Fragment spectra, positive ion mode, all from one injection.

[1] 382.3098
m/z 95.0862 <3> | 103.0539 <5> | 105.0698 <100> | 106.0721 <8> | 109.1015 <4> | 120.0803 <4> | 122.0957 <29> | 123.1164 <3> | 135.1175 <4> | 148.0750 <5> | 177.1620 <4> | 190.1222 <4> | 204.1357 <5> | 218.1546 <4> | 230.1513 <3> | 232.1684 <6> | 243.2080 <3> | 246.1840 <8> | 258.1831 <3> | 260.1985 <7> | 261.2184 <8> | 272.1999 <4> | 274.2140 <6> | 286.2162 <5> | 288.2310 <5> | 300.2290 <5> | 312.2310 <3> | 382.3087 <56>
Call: Likely formula C26H39NO ([M+H]+, ion C26H40NO+). Class: Fatty Acyls. Confidence 0.87. RT = 484 s.
Assigned peaks: 103.0539: C8H7+; 105.0698: C8H9+; 122.0957: C8H12N+; 148.0750: C9H10NO+; 190.1222: C12H16NO+; 232.1684: C15H22NO+; 246.1840: C16H24NO+; 286.2162: C19H28NO+; 288.2310: C19H30NO+; 382.3087: C26H40NO+ precursor

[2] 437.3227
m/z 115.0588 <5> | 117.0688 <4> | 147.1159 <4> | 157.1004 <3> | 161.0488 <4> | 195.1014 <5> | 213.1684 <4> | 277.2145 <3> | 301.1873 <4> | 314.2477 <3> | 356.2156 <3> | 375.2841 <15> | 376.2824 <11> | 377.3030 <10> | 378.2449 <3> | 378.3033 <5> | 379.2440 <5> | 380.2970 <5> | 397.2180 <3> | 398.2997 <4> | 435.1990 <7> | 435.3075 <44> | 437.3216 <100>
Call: Small ions: 157.1004 C12H13+, 147.1159 C11H15+, 117.0688 C9H9+. No confident formula. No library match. RT = 478 s

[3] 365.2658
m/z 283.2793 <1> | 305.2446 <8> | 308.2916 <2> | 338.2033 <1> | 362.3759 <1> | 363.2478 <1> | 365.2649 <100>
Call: Tentative composition C20H38NaO4+. Confidence 0.73. RT = 465 s.
Assigned peaks: 305.2446: C18H34NaO2+; 365.2649: C20H38NaO4+ precursor

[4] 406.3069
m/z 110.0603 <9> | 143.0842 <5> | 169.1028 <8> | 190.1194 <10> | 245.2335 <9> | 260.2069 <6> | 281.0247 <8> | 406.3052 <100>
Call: Composition C26H41NNaO+; not identified further. Another ion of the same compound would help confirm this. RT = 514 s

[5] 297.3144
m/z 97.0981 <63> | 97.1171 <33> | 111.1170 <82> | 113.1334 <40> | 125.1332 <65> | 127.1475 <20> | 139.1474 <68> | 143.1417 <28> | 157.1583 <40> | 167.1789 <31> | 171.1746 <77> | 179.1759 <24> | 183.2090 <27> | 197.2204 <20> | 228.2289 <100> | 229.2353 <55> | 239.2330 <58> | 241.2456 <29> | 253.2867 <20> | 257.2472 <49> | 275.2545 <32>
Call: Likely formula C20H40O ([M+H]+, ion C20H41O+). RT = 498 s

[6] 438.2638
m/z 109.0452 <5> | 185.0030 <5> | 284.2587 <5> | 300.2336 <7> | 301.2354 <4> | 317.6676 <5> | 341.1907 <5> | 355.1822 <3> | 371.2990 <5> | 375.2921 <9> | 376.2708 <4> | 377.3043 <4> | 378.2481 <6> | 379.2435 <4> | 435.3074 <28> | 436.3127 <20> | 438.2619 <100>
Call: Tentative composition C27H36NO4+. A better scan would help confirm this. RT = 471 s

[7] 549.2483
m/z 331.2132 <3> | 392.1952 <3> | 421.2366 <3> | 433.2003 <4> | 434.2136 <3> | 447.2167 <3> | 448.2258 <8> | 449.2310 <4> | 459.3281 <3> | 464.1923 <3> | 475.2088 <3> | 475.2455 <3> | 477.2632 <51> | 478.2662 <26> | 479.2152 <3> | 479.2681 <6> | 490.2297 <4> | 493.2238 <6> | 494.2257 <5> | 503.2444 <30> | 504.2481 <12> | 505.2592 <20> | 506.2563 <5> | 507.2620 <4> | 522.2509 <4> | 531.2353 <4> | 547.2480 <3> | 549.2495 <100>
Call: Likely formula C33H32N4O4 ([M+H]+, ion C33H33N4O4+). Class: Tetrapyrroles and derivatives. Confidence 0.77. RT = 499 s.
Structure candidates for C33H32N4O4 [M+H]+, most likely first: C=Cc1c(C)c2cc3nc4c5c6nc(cc7[nH]c(cc1[nH]2)c(C)c7CC)C(C)=C6C(=O)OC5(O)C(=O)CCC4C3C (10%); C=CC1=C(C)c2cc3[nH]c(c4c5[nH]c(cc6nc(cc1n2)C(C)=C6CC)c(C)c5C(=O)OC4=O)C(CCC=O)C3C (in silico) (9%); something else (81%)
Assigned peaks: 392.1952: C23H26N3O3+; 433.2003: C28H25N4O+; 447.2167: C29H27N4O+; 448.2258: C31H30NO2+; 475.2088: C30H27N4O2+; 477.2632: C31H33N4O+; 493.2238: C30H29N4O3+; 503.2444: C32H31N4O2+; 505.2592: C32H33N4O2+; 531.2353: C33H31N4O3+

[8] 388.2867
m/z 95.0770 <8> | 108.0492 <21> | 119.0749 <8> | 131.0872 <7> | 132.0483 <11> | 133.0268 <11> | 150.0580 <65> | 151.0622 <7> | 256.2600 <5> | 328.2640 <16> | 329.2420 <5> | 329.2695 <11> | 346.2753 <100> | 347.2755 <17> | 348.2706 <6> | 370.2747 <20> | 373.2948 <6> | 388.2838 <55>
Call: Neutral losses: H2O to 370.2747, C2H2O to 346.2753, C2H4O2 to 328.2640. Ranked ion formulas (unconfirmed): C21H42NO3S+ (score 0.78, explains 45%). If right, neutral C21H41NO3S, [M+H]+. If C21H42NO3S+: fragments: 370.2747 C21H40NO2S+, 346.2753 C19H40NO2S+, 328.2640 C19H38NOS+, 150.0580 C5H12NO2S+, 132.0483 C5H10NOS+. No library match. RT = 453 s

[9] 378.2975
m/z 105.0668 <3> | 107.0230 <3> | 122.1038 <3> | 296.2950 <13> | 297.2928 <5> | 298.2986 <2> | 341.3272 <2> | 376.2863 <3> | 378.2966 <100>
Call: Composition C21H41NNaO3+; not identified further. Another ion of the same compound would help confirm this. RT = 486 s

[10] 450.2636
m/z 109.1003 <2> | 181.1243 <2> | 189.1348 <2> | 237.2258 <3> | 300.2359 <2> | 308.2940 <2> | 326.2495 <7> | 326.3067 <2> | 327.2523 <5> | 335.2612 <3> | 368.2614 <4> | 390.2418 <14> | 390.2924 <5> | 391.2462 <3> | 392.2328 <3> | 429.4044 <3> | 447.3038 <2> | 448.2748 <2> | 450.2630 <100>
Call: Neutral losses: C2H4O2 to 390.2418. Small ions: 109.1003 C8H13+. No confident formula. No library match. RT = 493 s

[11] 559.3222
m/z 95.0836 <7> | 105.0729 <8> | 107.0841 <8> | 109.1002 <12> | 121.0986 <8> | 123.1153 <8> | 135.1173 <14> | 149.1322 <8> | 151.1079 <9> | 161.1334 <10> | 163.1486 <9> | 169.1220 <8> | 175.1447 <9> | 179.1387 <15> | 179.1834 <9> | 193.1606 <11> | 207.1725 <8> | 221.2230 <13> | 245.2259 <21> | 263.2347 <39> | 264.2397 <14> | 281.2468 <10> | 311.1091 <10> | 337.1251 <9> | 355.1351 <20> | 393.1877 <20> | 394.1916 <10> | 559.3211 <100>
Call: Tentative composition C30H48NaO8+. Confidence 0.57. RT = 464 s.
Assigned peaks: 109.1002: C8H13+; 135.1173: C10H15+; 149.1322: C11H17+; 151.1079: C8H16NaO+; 169.1220: C10H17O2+; 245.2259: C18H29+; 281.2468: C18H33O2+; 311.1091: C13H20NaO7+; 337.1251: C15H22NaO7+; 355.1351: C15H24NaO8+; 559.3211: C30H48NaO8+ precursor

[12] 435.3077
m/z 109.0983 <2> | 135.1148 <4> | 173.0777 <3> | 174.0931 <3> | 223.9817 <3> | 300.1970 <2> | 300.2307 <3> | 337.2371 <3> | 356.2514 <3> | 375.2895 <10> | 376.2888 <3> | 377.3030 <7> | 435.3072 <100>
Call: Tentative composition C24H44NaO5+. Confidence 0.60. RT = 472 s.
Structure candidates for C24H44O5 [M+Na]+, most likely first: ethyl 8-acetyl-12-acetyloxy-8-methylheptadecanoate, CCCCCC(CCCC(C)(CCCCCCC(=O)OCC)C(C)=O)OC(C)=O (11%); CC(=O)OCC(OC(C)=O)C(C)CCCC(C)CCCC1(C)CCCC(C)(C)O1 (in silico) (9%); ethyl 12-acetyloxy-8-propanoylheptadecanoate, CCCCCC(CCCC(CCCCCCC(=O)OCC)C(=O)CC)OC(C)=O (7%); something else (73%)
Assigned peaks: 173.0777: C6H14NaO4+; 337.2371: C20H33O4+; 375.2895: C24H39O3+; 435.3072: C24H44NaO5+ precursor

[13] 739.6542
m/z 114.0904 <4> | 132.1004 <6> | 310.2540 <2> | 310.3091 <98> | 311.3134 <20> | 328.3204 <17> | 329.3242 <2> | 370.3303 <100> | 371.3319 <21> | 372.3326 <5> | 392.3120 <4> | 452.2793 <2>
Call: Tentative composition C44H87N2O6+. Confidence 0.80. RT = 504 s.
Assigned peaks: 114.0904: C6H12NO+; 310.3091: C20H40NO+; 328.3204: C20H42NO2+; 370.3303: C22H44NO3+

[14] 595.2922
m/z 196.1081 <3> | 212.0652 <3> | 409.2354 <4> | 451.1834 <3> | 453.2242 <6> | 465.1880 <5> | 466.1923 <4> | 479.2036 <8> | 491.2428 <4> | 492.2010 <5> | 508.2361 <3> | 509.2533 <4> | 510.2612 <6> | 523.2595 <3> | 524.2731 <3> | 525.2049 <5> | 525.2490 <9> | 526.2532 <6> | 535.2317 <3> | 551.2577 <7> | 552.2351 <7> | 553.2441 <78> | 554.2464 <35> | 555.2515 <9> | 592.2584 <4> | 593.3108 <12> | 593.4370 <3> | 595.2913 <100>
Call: Neutral losses: C3H6 to 553.2441. Ranked ion formulas (unconfirmed): C34H43O9+ (score 0.08, explains 67%). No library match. RT = 481 s

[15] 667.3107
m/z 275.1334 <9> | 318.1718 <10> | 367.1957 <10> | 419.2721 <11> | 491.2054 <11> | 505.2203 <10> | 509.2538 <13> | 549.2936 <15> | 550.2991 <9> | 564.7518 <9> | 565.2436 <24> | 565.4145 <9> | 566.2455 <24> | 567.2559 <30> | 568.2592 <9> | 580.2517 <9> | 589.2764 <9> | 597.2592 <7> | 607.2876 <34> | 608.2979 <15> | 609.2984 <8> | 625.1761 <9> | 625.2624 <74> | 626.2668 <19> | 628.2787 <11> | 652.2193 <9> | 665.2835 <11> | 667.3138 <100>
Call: Neutral losses: C3H6 to 625.2624, C2H4O2 to 607.2876. No confident formula. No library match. RT = 455 s

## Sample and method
Organism: Alcyonacea (coral)
Mass spectrometer: maXis 4G
Preparation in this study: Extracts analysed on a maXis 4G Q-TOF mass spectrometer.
Method: maXis 4G, LC-MS/MS
Material: coral extract
Project: SIO coral
